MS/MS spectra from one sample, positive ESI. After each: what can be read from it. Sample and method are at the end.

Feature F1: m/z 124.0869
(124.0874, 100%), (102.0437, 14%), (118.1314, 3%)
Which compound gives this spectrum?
Tentative composition C6H10N3+. This scan alone may not settle the call. Retention 9.8 min.

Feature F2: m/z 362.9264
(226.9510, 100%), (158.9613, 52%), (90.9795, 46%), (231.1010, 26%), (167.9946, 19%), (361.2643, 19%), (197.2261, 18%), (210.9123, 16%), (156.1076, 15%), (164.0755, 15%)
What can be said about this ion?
Reads as inorganic or metal-containing ion. Retention 9.9 min.

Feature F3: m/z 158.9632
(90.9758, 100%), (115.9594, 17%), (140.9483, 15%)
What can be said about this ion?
Reads as inorganic or metal-containing ion. This scan alone may not settle the call. Retention 9.9 min.

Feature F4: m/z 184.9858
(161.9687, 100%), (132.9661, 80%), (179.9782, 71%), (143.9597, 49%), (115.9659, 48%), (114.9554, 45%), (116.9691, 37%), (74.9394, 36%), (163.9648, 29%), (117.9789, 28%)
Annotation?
Reads as inorganic or metal-containing ion. Retention 10.0 min.

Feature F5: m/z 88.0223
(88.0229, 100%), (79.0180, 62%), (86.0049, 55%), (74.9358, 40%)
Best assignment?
Ion formula C3H6NS+; adduct and structure open. This scan alone may not settle the call. Retention 10.0 min.

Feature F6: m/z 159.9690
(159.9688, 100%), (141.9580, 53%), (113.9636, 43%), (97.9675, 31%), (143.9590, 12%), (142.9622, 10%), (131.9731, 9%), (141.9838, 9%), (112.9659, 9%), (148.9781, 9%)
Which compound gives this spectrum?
Reads as inorganic or metal-containing ion. This scan alone may not settle the call. Retention 10.0 min.

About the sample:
Organism or sample type: Homo sapiens
Acquired on: maXis
Run details: material: skin swab, Arm; method: C18 positive ESI, maXis Q-TOF; treatment: personal products resumed; clinical group: healthy; time: week 9
Data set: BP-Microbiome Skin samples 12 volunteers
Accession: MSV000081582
